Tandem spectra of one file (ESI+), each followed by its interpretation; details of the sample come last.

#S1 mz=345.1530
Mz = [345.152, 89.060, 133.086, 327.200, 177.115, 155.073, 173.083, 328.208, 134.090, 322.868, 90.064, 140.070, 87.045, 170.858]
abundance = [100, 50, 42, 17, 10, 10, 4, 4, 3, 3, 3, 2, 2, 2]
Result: Tentatively 1,4,11,14-tetraoxacycloicosane-5,10,15,20-tetrone, O=C1CCCCC(=O)OCCOC(=O)CCCCC(=O)OCCO1 (C16H24O8, [M+H]+). This scan alone may not settle the call. Observed at 106 s.
Annotated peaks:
87.045 C4H7O2+
89.060 C4H9O2+
173.083 C8H13O4+
345.152 C16H25O8+ (precursor)
Structure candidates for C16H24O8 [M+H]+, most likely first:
1,4,11,14-tetraoxacycloicosane-5,10,15,20-tetrone, O=C1CCCCC(=O)OCCOC(=O)CCCCC(=O)OCCO1 (0.58)
not listed (0.42)

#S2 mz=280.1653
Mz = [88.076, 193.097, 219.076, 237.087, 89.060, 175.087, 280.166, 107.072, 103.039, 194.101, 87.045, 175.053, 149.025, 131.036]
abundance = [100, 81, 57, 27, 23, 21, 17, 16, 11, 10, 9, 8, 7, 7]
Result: Best ion formula, uncertain: C14H22N3O3+. Observed at 107 s.
Annotated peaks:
87.045 C4H7O2+
88.076 C4H10NO+
103.039 C4H7O3+
107.072 C4H11O3+
175.087 C10H11N2O+
193.097 C10H13N2O2+
280.166 C14H22N3O3+ (precursor)

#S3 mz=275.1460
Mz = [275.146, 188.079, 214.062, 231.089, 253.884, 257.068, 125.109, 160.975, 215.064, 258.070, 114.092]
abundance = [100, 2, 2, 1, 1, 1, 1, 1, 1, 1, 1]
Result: Composition C11H24NaO6+; not identified further. Another ion of the same compound would help confirm this. Observed at 108 s.

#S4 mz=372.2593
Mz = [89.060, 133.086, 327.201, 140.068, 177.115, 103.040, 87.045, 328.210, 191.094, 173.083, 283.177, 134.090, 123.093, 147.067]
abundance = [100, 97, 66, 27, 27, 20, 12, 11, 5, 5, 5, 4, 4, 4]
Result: Best ion formula, uncertain: C16H38NO8+. Observed at 110 s.
Annotated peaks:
87.045 C4H7O2+
89.060 C4H9O2+
103.040 C4H7O3+
173.083 C8H13O4+
283.177 C12H27O7+
327.201 C14H31O8+

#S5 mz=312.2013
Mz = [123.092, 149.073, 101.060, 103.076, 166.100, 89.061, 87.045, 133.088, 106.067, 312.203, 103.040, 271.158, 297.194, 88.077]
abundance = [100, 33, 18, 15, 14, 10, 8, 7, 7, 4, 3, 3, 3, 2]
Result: Best ion formula, uncertain: C13H30NO7+. This spectrum alone may not be enough to confirm it. Much of the strong signal is not assigned to this ion. Observed at 111 s.

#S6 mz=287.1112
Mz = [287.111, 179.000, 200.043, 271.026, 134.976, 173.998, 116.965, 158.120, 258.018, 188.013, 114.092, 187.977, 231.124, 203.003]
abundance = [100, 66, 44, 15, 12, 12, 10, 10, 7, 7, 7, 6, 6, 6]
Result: Best ion formula, uncertain: C12H16N4NaO3+. Another ion of the same compound would help confirm this. Observed at 111 s.

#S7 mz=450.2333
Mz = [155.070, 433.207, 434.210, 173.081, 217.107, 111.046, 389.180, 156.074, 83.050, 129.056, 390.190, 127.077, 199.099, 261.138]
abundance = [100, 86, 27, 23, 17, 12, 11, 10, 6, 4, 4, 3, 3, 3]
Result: [M+NH4]+ of C20H32O10, probably 1,4,7,14,17,20-hexaoxacyclohexacosane-8,13,21,26-tetrone, O=C1CCCCC(=O)OCCOCCOC(=O)CCCCC(=O)OCCOCCO1. Observed at 112 s.
Annotated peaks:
83.050 C5H7O+
111.046 C6H7O2+
129.056 C6H9O3+
173.081 C8H13O4+
217.107 C10H17O5+
389.180 C18H29O9+
433.207 C20H33O10+
Structure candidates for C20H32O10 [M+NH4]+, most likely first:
1,4,7,14,17,20-hexaoxacyclohexacosane-8,13,21,26-tetrone, O=C1CCCCC(=O)OCCOCCOC(=O)CCCCC(=O)OCCOCCO1 (0.74)
not listed (0.26)

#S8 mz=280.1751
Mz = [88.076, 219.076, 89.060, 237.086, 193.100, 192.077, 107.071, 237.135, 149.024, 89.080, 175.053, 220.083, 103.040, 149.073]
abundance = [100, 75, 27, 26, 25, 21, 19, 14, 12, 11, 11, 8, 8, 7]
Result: Best ion formula, uncertain: C12H26NO6+. Observed at 113 s.

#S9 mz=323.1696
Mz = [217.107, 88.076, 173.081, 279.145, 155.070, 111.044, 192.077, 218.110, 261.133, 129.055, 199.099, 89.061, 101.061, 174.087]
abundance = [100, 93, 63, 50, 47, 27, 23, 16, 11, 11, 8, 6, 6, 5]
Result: Best ion formula, uncertain: C14H27O8+. Observed at 113 s.
Annotated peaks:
89.061 C4H9O2+
101.061 C5H9O2+
111.044 C6H7O2+
129.055 C6H9O3+
173.081 C8H13O4+
217.107 C10H17O5+
261.133 C12H21O6+
279.145 C12H23O7+

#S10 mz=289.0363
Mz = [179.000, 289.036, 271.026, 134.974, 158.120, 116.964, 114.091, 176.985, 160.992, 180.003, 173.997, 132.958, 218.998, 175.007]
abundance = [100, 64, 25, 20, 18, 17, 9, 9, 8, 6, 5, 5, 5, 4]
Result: Likely metal adduct ion. Observed at 113 s.

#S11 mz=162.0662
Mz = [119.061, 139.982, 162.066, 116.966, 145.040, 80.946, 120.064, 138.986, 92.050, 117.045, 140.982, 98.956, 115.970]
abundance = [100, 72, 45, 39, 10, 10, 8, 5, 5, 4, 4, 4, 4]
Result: C8H8N3O+; most likely C8H7N3O as [M+H]+. No structure assigned. Observed at 114 s.

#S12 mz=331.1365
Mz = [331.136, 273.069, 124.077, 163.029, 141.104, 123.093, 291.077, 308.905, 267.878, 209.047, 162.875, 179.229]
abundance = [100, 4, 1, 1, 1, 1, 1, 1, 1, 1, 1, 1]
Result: Composition C13H24NaO8+; not identified further. Another ion of the same compound would help confirm this. Observed at 115 s.

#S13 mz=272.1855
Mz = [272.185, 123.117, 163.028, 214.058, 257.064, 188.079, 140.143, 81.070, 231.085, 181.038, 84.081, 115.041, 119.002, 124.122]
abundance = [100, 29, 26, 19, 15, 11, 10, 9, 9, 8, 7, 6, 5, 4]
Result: Best ion formula, uncertain: C14H26NO4+. This scan alone may not settle the call. Observed at 116 s.

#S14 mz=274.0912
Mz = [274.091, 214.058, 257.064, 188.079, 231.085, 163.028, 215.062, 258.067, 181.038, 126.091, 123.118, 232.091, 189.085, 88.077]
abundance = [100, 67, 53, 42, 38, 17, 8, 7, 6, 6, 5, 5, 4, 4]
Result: Best ion formula, uncertain: C10H13N5NaO3+. Observed at 116 s.
Annotated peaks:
88.077 C4H10NO+
126.091 C7H12NO+
181.038 C9H6N2NaO+
214.058 C9H9N3NaO2+
231.085 C9H12N4NaO2+
257.064 C10H10N4NaO3+
274.091 C10H13N5NaO3+ (precursor)

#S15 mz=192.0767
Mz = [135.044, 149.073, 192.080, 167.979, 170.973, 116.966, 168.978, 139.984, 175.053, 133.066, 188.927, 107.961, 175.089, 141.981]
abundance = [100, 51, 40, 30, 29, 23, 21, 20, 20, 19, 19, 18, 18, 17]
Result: Composition C9H10N3O2+; not identified further. This scan alone may not settle the call. Much of the strong signal is not assigned to this ion. Observed at 117 s.

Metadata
Sample origin: Homo sapiens
Acquired on: Q Exactive
Preparation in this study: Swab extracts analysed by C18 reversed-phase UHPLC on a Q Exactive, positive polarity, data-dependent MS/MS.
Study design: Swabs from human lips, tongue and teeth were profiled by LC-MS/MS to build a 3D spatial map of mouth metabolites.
Method: C18 RP-UHPLC, Q Exactive, positive mode
Material: mouth swab
Title: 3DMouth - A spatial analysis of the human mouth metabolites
Keywords: Human, Swab, Mouth, Teeth
Accession: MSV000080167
